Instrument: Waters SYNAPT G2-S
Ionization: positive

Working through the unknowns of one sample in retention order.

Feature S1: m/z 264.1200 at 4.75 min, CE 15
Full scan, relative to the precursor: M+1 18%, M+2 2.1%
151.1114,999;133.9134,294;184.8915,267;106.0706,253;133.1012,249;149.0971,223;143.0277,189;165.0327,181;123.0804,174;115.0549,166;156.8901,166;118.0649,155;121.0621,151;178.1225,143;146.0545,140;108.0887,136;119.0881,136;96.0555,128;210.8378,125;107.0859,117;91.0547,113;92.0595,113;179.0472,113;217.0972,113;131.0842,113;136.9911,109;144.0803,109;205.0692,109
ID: Low-mass fragments fit 133.1012 C10H13+, 107.0859 C8H11+, 91.0547 C7H7+.

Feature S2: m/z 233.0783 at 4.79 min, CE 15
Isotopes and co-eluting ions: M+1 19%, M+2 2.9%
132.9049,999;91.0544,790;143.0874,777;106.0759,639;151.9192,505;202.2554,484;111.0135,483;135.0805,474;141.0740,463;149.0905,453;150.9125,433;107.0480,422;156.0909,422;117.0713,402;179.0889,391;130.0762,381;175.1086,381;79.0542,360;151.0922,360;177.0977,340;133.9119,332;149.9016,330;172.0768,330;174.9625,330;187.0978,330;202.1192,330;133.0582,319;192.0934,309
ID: Reads as inorganic or metal-containing ion. A better scan would help confirm this.

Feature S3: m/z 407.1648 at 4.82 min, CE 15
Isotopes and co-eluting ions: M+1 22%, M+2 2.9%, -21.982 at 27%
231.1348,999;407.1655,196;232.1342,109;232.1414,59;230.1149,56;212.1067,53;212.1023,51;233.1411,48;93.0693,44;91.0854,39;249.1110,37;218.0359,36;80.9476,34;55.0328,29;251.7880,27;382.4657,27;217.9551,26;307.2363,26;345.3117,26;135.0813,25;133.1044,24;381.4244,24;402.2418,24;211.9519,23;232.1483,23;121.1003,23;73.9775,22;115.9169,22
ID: Formula candidates: C16H27N2O10+ (score 0.23, explains 71%). Losses from the precursor: C6H8O6 to 231.1348.

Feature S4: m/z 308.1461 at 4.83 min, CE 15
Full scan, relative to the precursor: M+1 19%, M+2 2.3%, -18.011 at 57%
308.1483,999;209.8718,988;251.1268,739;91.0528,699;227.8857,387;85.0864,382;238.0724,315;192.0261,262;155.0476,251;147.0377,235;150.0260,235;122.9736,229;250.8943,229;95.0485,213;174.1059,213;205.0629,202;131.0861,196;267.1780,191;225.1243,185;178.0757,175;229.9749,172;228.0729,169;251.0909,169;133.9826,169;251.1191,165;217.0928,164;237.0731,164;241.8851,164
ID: Low-mass fragments fit 131.0861 C10H11+.

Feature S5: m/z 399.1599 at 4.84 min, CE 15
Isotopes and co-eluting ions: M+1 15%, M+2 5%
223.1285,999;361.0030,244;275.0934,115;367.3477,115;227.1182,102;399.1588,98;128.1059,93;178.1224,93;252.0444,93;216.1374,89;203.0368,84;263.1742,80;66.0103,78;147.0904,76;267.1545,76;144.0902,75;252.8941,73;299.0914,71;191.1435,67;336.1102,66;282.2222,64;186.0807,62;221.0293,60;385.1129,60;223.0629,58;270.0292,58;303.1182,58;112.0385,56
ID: Losses from the precursor: C6H8O6 to 223.1285. Low-mass fragments fit 112.0385 C5H6NO2+.

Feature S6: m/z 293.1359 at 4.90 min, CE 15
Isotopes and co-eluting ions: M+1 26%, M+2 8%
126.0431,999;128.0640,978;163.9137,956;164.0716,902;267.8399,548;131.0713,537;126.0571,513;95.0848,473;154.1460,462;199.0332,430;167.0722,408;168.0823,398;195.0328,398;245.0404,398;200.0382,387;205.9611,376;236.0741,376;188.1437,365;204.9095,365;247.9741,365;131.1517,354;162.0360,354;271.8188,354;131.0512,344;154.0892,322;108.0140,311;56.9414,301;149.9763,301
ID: Low-mass fragments fit 95.0848 C7H11+.

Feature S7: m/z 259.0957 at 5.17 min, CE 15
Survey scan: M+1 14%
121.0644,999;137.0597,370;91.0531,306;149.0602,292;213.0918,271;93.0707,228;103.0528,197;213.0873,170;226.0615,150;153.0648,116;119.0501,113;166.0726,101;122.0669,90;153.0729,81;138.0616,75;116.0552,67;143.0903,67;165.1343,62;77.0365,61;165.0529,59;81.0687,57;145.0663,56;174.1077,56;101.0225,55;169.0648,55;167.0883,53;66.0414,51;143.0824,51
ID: [M+H]+ of C15H14O4, probably O-Desmethylangolensin, CC(C(=O)c1ccc(O)cc1O)c1ccc(O)cc1. Likely class: Stilbenes.
Ranked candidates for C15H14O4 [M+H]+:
- O-Desmethylangolensin, CC(C(=O)c1ccc(O)cc1O)c1ccc(O)cc1, p=0.80
- not listed, p=0.20
Peak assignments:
- 81.0687 = C6H9+
- 91.0531 = C7H7+ benzyl/tropylium
- 93.0707 = C7H9+
- 101.0225 = C4H5O3+
- 121.0644 = C8H9O+
- 137.0597 = C8H9O2+
- 149.0602 = C9H9O2+
- 169.0648 = C12H9O+ loss of C3H6O3
- 213.0918 = C14H13O2+ loss of CH2O2
- 226.0615 = C14H10O3+•

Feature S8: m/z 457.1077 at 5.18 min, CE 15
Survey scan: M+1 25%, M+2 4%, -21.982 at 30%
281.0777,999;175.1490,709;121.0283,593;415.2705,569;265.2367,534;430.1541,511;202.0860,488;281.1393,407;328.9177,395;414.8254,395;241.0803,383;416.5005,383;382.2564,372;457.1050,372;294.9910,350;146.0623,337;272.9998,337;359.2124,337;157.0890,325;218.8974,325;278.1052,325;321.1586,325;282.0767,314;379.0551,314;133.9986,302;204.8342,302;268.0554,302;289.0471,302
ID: Best ion formula, uncertain: C21H22NaO10+. A better scan would help confirm this. Some main peaks are unassigned, so the spectrum may be mixed.

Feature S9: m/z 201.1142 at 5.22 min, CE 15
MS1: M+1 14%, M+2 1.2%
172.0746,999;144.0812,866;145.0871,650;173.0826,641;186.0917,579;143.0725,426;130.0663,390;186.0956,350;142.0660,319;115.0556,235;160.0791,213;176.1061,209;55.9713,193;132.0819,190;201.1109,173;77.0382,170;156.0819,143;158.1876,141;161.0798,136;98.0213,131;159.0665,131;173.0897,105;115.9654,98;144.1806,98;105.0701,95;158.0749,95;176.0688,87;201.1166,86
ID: Losses from the precursor: C2H4 to 173.0826. Low-mass fragments fit 144.0812 C10H10N+, 142.0660 C10H8N+.

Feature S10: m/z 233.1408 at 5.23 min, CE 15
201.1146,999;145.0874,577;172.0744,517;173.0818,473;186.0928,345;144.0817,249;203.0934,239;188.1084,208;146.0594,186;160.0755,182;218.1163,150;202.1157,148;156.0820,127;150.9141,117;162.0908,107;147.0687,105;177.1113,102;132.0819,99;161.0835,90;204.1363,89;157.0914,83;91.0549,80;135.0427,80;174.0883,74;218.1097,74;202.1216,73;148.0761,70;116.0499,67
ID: Losses from the precursor: CH4O to 201.1146. Low-mass fragments fit 144.0817 C10H10N+, 116.0499 C8H6N+.

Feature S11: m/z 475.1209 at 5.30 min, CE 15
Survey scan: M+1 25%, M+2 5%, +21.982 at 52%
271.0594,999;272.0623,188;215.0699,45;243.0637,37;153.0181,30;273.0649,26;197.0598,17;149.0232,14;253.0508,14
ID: [M+H]+ of C23H22O11; probably Apigenin 7-O-(6''-O-acetylglucoside), CC(=O)OCC1OC(Oc2cc(O)c3c(=O)cc(-c4ccc(O)cc4)oc3c2)C(O)C(O)C1O or a near isomer. Likely class: Flavonoids.
Peak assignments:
- 215.0699 = C13H11O3+
- 271.0594 = C15H11O5+

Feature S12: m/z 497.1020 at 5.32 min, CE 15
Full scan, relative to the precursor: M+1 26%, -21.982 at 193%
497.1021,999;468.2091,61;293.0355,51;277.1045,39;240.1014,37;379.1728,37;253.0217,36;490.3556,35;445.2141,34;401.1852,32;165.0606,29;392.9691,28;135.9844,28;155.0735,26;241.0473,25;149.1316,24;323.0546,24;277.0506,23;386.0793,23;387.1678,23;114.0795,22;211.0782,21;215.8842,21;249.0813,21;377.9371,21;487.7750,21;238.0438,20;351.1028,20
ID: Composition C23H22NaO11+; not identified further. Another ion of the same compound would help confirm this.

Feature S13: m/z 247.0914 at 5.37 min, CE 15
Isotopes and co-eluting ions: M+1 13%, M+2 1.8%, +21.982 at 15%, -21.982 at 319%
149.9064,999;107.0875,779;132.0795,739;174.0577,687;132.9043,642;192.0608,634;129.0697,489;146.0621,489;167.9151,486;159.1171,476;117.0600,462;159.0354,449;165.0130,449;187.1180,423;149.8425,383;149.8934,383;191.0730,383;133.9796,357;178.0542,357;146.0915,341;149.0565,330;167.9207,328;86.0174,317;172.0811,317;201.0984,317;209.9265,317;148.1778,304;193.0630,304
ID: Low-mass fragments fit 159.1171 C12H15+, 129.0697 C10H9+.

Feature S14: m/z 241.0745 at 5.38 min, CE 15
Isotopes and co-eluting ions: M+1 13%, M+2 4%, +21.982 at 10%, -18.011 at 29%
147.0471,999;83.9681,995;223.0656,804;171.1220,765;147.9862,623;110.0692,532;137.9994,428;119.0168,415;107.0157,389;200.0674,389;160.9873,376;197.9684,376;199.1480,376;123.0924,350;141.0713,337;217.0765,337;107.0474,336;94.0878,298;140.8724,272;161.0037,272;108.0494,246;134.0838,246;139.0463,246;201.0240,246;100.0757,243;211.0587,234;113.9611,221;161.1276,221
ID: Losses from the precursor: H2O to 223.0656. Low-mass fragments fit 123.0924 C7H11N2+.

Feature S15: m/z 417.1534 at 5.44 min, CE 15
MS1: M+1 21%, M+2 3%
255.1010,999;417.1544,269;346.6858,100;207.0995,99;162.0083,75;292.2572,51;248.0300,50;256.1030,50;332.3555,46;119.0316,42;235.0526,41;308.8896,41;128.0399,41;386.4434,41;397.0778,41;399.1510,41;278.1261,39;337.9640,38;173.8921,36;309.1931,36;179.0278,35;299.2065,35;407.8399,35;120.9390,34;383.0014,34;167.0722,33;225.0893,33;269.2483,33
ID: Best ion formula, uncertain: C22H25O8+.
Peak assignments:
- 255.1010 = C16H15O3+
- 417.1544 = C22H25O8+ precursor
